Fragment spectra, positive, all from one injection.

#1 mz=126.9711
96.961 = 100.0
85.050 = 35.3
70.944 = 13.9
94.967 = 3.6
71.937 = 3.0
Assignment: Ion C3H5Cl2O+, likely [M+H]+ of C3H4Cl2O; structure open. It comes off at 42 s.
Possible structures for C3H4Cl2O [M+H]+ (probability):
- Bis(chloromethyl) ketone, O=C(CCl)CCl: 0.32
- 2,3-dichlorocyclopropan-1-ol, OC1C(Cl)C1Cl: 0.03
- not listed: 0.65
Peaks:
- 96.961: C2H3Cl2+ (loss of CH2O)

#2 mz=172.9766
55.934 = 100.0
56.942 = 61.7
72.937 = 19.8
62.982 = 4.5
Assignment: Likely inorganic or metal-containing ion. It comes off at 40 s.

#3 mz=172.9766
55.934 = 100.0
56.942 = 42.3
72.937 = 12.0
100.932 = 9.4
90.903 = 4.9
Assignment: Likely inorganic or metal-containing ion. It comes off at 41 s.

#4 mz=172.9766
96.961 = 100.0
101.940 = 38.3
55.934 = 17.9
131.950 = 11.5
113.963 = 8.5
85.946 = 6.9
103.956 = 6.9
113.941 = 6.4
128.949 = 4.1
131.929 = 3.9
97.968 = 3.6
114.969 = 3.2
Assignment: Likely inorganic or metal-containing ion. It comes off at 42 s.

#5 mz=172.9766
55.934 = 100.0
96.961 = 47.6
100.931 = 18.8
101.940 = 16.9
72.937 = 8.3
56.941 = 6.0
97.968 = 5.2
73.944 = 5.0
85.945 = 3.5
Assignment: Likely inorganic or metal-containing ion. It comes off at 40 s.

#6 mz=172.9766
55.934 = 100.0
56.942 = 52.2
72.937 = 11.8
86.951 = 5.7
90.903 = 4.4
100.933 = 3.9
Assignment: Likely inorganic or metal-containing ion. It comes off at 42 s.

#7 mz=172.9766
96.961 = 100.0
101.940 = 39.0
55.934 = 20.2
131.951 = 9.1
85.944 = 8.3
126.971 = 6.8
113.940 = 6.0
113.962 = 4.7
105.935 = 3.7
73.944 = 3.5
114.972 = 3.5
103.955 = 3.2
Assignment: Likely inorganic or metal-containing ion. It comes off at 39 s.

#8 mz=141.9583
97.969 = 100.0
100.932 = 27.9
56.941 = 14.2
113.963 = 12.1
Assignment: Likely inorganic or metal-containing ion. It comes off at 38 s.

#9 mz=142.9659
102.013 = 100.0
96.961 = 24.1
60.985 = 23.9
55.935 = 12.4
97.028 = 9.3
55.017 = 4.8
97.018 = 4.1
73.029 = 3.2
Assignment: Ion formula probably C3H5Cl2O2+. Some main peaks are unassigned, so the spectrum may be mixed. It comes off at 39 s.

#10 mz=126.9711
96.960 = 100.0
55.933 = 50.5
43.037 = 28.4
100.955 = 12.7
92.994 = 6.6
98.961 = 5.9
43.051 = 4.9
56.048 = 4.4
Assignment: Ion C3H5Cl2O+, likely [M+H]+ of C3H4Cl2O; structure open. This scan alone may not settle the call. It comes off at 41 s.
Possible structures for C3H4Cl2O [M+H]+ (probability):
- Bis(chloromethyl) ketone, O=C(CCl)CCl: 0.26
- 3,3-dichlorooxetane, ClC1(Cl)COC1: 0.03
- not listed: 0.71
Peaks:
- 96.960: C2H3Cl2+ (loss of CH2O)
- 100.955: CH3Cl2O+ (loss of C2H2)

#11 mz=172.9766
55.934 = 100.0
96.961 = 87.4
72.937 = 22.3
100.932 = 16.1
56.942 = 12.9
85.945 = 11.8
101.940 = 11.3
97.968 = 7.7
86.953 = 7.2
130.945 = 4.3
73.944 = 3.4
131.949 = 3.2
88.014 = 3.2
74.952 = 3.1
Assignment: Likely inorganic or metal-containing ion. It comes off at 37 s.

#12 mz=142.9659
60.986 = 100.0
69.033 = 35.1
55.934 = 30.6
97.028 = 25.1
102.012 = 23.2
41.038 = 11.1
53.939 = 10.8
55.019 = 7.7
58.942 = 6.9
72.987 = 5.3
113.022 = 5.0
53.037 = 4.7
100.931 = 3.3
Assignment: Ion formula probably C3H5Cl2O2+. This scan alone may not settle the call. Some main peaks are unassigned, so the spectrum may be mixed. It comes off at 39 s.

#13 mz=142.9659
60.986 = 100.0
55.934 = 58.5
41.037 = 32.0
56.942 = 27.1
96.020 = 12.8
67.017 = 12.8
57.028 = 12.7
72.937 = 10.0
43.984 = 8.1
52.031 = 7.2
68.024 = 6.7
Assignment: Likely inorganic or metal-containing ion. It comes off at 39 s.

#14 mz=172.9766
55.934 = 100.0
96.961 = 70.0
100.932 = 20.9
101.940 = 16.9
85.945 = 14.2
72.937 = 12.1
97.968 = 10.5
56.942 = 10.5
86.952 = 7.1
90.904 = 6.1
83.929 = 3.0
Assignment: Likely inorganic or metal-containing ion. It comes off at 42 s.

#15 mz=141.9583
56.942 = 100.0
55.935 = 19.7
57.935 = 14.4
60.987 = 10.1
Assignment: Likely inorganic or metal-containing ion. It comes off at 38 s.

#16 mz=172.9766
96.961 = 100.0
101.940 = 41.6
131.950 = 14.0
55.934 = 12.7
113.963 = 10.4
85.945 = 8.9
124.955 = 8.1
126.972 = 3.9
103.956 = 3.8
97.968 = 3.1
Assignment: Likely inorganic or metal-containing ion. It comes off at 41 s.

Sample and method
Species: Aspergillus section Flavi
Mass spectrometer: Agilent Quadrupole Time-of-Flight LC/MS
Preparation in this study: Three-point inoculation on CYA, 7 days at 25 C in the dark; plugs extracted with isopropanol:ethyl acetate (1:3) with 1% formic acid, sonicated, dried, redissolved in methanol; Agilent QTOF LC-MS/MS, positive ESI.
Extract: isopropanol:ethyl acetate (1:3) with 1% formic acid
Medium: Czapek yeast agar (CYA)
Material: agar culture plugs
Time: 7 days
Dataset: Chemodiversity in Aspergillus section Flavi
